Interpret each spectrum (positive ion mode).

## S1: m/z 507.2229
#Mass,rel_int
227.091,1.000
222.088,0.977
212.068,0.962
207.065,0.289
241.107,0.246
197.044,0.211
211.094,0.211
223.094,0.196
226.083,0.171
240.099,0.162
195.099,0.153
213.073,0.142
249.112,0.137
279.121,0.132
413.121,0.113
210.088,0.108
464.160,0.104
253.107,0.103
Formula: undetermined. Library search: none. RT = 5.8 min

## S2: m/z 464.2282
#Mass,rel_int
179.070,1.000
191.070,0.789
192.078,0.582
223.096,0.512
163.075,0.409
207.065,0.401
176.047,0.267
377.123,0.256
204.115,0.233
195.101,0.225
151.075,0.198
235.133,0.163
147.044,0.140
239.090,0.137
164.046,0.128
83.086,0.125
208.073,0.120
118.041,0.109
Low-mass fragments fit 83.086 C6H11+. Formula: undetermined. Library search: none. RT = 5.8 min

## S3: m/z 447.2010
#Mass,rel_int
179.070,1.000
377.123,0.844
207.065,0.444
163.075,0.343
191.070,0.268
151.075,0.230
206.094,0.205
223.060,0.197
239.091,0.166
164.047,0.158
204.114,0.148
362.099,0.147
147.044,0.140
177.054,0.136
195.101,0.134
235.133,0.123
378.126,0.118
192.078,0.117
Formula: undetermined. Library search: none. RT = 5.8 min

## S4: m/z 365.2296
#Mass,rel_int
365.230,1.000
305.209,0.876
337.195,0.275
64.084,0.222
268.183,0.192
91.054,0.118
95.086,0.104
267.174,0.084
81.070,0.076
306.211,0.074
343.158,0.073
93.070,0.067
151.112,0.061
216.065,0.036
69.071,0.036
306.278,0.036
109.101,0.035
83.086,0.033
Low-mass fragments fit 95.086 C7H11+, 93.070 C7H9+, 91.054 C7H7+, 81.070 C6H9+. Formula: undetermined. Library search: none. RT = 5.9 min

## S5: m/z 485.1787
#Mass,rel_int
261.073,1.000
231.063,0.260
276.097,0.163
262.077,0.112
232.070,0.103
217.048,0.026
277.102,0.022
Formula: undetermined. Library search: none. RT = 5.9 min

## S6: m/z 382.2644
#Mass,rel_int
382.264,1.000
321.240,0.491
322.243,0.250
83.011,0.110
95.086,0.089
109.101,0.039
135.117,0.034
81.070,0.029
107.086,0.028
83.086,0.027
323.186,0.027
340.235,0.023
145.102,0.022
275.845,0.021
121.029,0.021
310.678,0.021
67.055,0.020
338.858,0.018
Low-mass fragments fit 135.117 C10H15+, 109.101 C8H13+, 107.086 C8H11+, 95.086 C7H11+, 83.086 C6H11+, 81.070 C6H9+. Formula: undetermined. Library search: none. RT = 6.0 min

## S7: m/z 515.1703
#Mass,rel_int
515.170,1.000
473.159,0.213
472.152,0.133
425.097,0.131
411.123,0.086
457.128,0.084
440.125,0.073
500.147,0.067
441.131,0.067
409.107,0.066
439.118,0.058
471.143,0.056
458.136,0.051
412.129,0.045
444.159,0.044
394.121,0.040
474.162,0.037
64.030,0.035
Formula: undetermined. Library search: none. RT = 6.0 min

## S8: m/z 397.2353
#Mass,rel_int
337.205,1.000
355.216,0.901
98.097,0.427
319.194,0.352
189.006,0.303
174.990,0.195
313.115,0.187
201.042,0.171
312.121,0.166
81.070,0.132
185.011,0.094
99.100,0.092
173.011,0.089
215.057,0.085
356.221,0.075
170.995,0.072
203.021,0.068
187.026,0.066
Low-mass fragments fit 98.097 C6H12N+, 81.070 C6H9+. Formula: undetermined. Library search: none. RT = 6.0 min

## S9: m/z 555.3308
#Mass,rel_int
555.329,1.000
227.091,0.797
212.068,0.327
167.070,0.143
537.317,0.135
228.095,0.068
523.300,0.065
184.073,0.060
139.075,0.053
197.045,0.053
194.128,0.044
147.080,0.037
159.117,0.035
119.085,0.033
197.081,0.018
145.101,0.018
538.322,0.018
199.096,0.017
Formula: undetermined. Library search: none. RT = 6.0 min

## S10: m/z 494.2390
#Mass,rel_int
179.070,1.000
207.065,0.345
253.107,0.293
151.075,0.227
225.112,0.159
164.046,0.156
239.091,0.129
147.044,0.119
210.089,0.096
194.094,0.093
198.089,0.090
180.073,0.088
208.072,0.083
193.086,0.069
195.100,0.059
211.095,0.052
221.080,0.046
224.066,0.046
Formula: undetermined. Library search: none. RT = 6.1 min

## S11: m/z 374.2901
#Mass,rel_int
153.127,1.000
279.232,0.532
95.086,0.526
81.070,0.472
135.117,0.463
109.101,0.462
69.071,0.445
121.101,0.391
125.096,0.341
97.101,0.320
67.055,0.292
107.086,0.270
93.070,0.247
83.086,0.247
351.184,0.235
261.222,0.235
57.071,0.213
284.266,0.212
Low-mass fragments fit 135.117 C10H15+, 121.101 C9H13+, 109.101 C8H13+, 107.086 C8H11+, 97.101 C7H13+, 95.086 C7H11+, 93.070 C7H9+, 83.086 C6H11+, 81.070 C6H9+, 69.071 C5H9+, 67.055 C5H7+, 57.071 C4H9+. Formula: undetermined. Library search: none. RT = 6.1 min

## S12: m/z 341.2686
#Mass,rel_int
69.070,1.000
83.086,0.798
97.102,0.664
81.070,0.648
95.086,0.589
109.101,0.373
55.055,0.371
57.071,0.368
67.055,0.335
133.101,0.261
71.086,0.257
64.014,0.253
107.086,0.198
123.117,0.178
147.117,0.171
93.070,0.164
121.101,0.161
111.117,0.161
Low-mass fragments fit 133.101 C10H13+, 123.117 C9H15+, 121.101 C9H13+, 111.117 C8H15+, 109.101 C8H13+, 107.086 C8H11+, 97.102 C7H13+, 95.086 C7H11+, 93.070 C7H9+, 83.086 C6H11+, 81.070 C6H9+, 71.086 C5H11+, 69.070 C5H9+, 67.055 C5H7+, 57.071 C4H9+, 55.055 C4H7+. Formula: undetermined. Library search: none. RT = 6.1 min

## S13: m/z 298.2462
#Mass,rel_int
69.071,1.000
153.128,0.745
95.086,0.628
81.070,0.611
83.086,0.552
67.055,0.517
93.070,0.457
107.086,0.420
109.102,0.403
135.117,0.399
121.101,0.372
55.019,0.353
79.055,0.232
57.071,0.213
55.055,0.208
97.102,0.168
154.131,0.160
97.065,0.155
A weak lead: FA 18:2;O, C18H32O3, [M+H]+. What was isolated is the M+1 isotope of that ion. (p = 0.54). RT = 6.1 min

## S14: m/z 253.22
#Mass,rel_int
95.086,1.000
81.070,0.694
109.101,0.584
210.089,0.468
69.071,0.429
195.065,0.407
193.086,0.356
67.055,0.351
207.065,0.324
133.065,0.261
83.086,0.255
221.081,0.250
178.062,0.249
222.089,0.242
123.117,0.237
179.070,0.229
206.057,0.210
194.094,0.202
Formula: undetermined. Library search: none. RT = 6.1 min

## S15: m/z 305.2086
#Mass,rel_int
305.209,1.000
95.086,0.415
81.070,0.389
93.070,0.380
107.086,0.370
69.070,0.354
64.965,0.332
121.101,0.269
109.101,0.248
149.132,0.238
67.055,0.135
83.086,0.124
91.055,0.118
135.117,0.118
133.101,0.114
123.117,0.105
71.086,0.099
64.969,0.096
Low-mass fragments fit 149.132 C11H17+, 135.117 C10H15+, 123.117 C9H15+, 121.101 C9H13+, 109.101 C8H13+, 107.086 C8H11+, 95.086 C7H11+, 93.070 C7H9+, 91.055 C7H7+, 83.086 C6H11+, 81.070 C6H9+, 71.086 C5H11+, 69.070 C5H9+, 67.055 C5H7+. Formula: undetermined. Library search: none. RT = 6.2 min

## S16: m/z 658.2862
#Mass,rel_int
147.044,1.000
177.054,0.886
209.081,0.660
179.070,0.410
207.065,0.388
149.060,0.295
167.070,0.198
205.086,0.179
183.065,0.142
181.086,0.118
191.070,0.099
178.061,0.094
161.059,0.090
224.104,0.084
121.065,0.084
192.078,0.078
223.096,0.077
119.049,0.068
Formula: undetermined. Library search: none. RT = 6.2 min

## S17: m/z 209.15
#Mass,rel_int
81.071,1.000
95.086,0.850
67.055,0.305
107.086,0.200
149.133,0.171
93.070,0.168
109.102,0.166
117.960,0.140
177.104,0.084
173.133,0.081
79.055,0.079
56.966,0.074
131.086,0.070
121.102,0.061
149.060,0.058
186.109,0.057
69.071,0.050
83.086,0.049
Formula: undetermined. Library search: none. RT = 6.2 min

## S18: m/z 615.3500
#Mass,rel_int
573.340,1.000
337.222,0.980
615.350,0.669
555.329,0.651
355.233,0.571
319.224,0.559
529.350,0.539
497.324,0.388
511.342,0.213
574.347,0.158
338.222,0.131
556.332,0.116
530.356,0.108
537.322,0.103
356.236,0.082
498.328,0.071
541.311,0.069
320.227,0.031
Formula: undetermined. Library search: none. RT = 6.2 min

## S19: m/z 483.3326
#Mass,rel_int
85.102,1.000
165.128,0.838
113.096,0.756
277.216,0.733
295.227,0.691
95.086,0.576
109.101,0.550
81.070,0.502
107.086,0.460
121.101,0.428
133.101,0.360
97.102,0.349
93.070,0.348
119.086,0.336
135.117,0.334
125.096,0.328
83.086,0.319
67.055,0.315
Low-mass fragments fit 135.117 C10H15+, 133.101 C10H13+, 125.096 C8H13O+, 121.101 C9H13+, 119.086 C9H11+, 113.096 C7H13O+, 109.101 C8H13+, 107.086 C8H11+, 97.102 C7H13+, 95.086 C7H11+, 93.070 C7H9+, 85.102 C6H13+, 83.086 C6H11+, 81.070 C6H9+, 67.055 C5H7+. Formula: undetermined. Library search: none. RT = 6.3 min

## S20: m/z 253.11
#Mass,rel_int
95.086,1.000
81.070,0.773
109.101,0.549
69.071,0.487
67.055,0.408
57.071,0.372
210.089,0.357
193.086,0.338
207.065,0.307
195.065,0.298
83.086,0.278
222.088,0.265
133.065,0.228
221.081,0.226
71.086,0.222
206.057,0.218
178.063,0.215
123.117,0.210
Low-mass fragments fit 123.117 C9H15+, 109.101 C8H13+, 95.086 C7H11+, 83.086 C6H11+, 81.070 C6H9+, 71.086 C5H11+, 69.071 C5H9+, 67.055 C5H7+, 57.071 C4H9+. Formula: undetermined. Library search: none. RT = 6.3 min

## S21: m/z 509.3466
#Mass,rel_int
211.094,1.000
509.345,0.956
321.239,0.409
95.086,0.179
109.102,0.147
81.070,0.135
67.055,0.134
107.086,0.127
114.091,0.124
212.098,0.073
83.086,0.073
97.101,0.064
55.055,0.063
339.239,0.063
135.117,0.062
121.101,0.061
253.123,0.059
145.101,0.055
Low-mass fragments fit 145.101 C11H13+, 135.117 C10H15+, 121.101 C9H13+, 109.102 C8H13+, 107.086 C8H11+, 97.101 C7H13+, 95.086 C7H11+, 83.086 C6H11+, 81.070 C6H9+, 67.055 C5H7+, 55.055 C4H7+. Formula: undetermined. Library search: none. RT = 6.3 min

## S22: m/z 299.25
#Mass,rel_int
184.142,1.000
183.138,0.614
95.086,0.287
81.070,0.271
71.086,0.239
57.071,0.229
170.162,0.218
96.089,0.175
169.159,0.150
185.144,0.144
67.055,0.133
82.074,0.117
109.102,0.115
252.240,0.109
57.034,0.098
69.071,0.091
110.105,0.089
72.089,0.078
Low-mass fragments fit 109.102 C8H13+, 95.086 C7H11+, 81.070 C6H9+, 71.086 C5H11+, 69.071 C5H9+, 67.055 C5H7+, 57.071 C4H9+, 57.034 C3H5O+. Formula: undetermined. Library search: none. RT = 6.3 min

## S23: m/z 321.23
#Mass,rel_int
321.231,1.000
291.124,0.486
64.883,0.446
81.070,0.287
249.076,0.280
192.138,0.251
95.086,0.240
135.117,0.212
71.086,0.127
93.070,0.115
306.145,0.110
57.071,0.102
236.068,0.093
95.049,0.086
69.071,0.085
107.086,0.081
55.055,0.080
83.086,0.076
Low-mass fragments fit 135.117 C10H15+, 107.086 C8H11+, 95.086 C7H11+, 95.049 C6H7O+, 93.070 C7H9+, 83.086 C6H11+, 81.070 C6H9+, 71.086 C5H11+, 69.071 C5H9+, 57.071 C4H9+, 55.055 C4H7+. Formula: undetermined. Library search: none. RT = 6.3 min

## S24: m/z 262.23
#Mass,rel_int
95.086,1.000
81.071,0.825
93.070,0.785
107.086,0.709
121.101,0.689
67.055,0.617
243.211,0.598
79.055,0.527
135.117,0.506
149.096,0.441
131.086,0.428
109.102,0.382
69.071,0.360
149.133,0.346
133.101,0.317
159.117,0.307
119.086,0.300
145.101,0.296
Low-mass fragments fit 133.101 C10H13+, 121.101 C9H13+, 119.086 C9H11+, 109.102 C8H13+, 107.086 C8H11+, 95.086 C7H11+, 93.070 C7H9+, 81.071 C6H9+, 79.055 C6H7+, 69.071 C5H9+, 67.055 C5H7+. Formula: undetermined. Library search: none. RT = 6.3 min

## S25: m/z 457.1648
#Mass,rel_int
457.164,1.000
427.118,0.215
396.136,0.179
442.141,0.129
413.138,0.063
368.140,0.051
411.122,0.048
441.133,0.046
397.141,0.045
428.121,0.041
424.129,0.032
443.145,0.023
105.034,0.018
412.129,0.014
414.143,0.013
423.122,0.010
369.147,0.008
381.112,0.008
Formula: undetermined. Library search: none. RT = 6.4 min

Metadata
Source: Euphorbiaceae
MS platform: Q-Exactive Plus
Study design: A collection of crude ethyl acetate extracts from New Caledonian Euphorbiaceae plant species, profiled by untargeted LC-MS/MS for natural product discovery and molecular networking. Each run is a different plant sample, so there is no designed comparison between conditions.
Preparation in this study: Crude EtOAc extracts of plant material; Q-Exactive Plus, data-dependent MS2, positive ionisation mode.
Setting: New Caledonia
Method: Q-Exactive Plus, ddMS2, positive mode
Extract: ethyl acetate
Material: plant crude extract
Title: New Caledonian Euphorbiaceae part1
